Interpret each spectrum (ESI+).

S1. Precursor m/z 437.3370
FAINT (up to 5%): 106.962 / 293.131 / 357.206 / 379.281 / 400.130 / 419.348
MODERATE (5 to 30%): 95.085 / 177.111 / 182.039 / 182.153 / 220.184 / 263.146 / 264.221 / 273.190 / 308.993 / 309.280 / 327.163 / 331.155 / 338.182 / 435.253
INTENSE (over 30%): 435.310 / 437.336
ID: Best ion formula, uncertain: C28H46NaO2+. This ion alone may not settle the call. Retention 661 s.

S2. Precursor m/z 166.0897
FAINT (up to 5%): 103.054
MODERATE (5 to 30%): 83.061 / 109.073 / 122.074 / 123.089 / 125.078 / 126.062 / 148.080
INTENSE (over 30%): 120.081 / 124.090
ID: No confident formula. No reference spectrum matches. Retention 662 s.

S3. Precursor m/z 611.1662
MODERATE (5 to 30%): 225.042 [C10H9O6+] / 226.040 / 266.999 [C7H7O11+] / 283.042 / 287.006 [C10H7O10+] / 297.084 [C10H17O10+] / 299.062 [C9H15O11+] / 300.063 / 310.130 / 357.072 / 359.021 [C13H11O12+] / 372.105 / 373.092 [C19H17O8+] / 445.123 [C15H25O15+] / 446.127 / 608.254 / 609.395
INTENSE (over 30%): 223.065 / 285.009 [C7H9O12+] / 355.072 [C8H19O15+] / 356.067 / 371.105
ID: Best ion formula, uncertain: C27H31O16+. This ion alone may not settle the call. Estimated probability 0.56. Retention 676 s.

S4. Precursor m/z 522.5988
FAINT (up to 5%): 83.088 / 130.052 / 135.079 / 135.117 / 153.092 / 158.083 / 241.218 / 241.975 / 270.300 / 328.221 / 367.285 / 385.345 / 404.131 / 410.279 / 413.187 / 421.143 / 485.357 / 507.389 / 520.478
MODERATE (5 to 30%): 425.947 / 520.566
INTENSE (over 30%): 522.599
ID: Best ion formula, uncertain: C36H76N+. This scan alone may not settle the call. Retention 703 s.

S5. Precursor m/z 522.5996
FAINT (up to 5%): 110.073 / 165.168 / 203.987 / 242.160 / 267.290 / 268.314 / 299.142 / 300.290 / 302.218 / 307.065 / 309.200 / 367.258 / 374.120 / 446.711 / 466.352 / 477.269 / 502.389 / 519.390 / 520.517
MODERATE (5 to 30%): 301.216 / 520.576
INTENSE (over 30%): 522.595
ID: Best ion formula, uncertain: C36H76N+. This scan alone may not settle the call. Retention 744 s.

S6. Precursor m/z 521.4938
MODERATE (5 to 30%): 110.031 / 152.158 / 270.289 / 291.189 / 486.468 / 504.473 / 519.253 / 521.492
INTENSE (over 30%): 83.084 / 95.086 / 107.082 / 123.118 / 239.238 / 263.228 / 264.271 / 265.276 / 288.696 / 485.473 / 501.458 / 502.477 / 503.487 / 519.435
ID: Composition C34H65O3+; not identified further. This ion alone may not settle the call. Much of the strong signal is not assigned to this ion. Retention 820 s.

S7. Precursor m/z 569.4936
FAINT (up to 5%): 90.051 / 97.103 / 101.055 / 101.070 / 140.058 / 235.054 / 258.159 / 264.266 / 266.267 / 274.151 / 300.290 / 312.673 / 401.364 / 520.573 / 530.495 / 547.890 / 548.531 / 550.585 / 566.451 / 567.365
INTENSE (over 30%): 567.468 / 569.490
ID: Best ion formula, uncertain: C36H66NaO3+. This ion alone may not settle the call. Retention 837 s.

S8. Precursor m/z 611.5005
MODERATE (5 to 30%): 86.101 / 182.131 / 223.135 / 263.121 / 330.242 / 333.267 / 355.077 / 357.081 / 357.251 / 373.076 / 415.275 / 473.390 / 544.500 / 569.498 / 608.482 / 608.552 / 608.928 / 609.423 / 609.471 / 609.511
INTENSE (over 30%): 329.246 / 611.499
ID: Best ion formula, uncertain: C38H68NaO4+. This ion alone may not settle the call. Retention 856 s.

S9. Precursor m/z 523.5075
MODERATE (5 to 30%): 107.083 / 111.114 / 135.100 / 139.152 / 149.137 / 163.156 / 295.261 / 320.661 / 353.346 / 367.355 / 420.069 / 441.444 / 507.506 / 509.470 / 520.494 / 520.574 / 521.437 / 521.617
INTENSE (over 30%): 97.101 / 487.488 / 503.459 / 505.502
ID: Best ion formula, uncertain: C34H67O3+. Retention 860 s.

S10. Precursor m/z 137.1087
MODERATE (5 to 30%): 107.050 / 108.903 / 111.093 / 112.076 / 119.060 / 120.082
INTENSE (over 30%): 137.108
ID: Best ion formula, uncertain: C8H13N2+. This scan alone may not settle the call. Retention 878 s.

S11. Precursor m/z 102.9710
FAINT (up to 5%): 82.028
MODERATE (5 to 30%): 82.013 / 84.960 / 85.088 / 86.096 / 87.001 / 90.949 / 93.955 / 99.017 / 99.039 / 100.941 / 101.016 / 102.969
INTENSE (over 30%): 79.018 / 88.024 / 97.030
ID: Losses from the precursor: H2O to 84.960. No confident formula. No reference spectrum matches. Retention 898 s.

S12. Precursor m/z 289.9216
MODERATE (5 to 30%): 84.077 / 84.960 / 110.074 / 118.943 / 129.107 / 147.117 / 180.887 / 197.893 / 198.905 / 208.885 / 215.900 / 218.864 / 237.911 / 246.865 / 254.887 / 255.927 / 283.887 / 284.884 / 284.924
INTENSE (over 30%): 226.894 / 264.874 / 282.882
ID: Losses from the precursor: H2O + NH3 to 254.887. No confident formula. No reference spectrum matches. Retention 899 s.

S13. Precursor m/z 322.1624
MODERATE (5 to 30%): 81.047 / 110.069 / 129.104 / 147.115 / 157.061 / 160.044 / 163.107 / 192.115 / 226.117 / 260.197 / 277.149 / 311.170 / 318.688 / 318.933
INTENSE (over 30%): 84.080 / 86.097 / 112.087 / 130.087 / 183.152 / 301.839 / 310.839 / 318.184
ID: By mass alone: 163.107 C6H15N2O3+, 86.097 C5H12N+, 84.080 C5H10N+. No confident formula. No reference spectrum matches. Retention 899 s.

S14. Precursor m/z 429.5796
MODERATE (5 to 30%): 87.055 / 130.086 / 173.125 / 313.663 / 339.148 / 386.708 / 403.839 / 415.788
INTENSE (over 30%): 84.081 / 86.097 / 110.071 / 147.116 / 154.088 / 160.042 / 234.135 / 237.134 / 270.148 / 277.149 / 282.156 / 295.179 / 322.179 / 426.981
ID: By mass alone: 87.055 C3H7N2O+, 86.097 C5H12N+, 84.081 C5H10N+. No confident formula. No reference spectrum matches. Retention 899 s.

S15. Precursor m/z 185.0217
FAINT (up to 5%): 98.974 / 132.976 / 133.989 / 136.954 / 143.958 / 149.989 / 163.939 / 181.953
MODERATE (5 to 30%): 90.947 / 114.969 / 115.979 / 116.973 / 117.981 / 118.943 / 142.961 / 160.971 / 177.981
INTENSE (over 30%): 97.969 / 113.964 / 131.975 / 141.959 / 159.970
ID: Reads as inorganic or metal-containing ion. Estimated probability 0.80. Retention 900 s.

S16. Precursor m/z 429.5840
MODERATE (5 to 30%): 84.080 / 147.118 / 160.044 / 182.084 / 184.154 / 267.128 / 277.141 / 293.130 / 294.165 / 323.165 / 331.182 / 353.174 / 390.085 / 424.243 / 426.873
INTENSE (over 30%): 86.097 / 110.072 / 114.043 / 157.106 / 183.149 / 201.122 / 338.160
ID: By mass alone: 86.097 C5H12N+, 84.080 C5H10N+. No confident formula. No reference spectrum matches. Retention 901 s.

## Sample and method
Sample origin: Mus musculus
Acquired on: maXis
Preparation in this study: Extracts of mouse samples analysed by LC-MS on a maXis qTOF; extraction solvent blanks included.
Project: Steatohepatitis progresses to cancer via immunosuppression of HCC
Keywords: HCC, NAFLD, NASH
Accession: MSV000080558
